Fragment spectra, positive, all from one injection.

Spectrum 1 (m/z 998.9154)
998.907 100 precursor
88.112 20
603.531 2 C39H71O4+
618.557 2
655.565 1 C43H75O4+
995.598 1
629.550 1 C41H73O4+
933.796 1
679.584 1
938.828 1
Call: Best ion formula, uncertain: C64H120NO6+. A better scan would help confirm this. Confidence 0.79. Observed at 643 s.

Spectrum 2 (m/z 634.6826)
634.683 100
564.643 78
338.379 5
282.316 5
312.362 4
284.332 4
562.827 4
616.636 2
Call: Tentative formulas, best first: C43H88NO+ (score 0.30, explains 71%). Observed at 647 s.

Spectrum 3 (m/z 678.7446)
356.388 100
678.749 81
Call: Tentative formulas, best first: C46H96NO+ (score 0.12, explains 75%). Observed at 735 s.

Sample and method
Sample origin: Homo sapiens
Treatment: oleic acid
Dose: 200 uM
Material: cells
Method: QTOF positive mode
Medium: delipidated serum DMEM
Genotype: GCKR knockdown
Strain: Huh7 Lok cell line
Time: 24 h
Study: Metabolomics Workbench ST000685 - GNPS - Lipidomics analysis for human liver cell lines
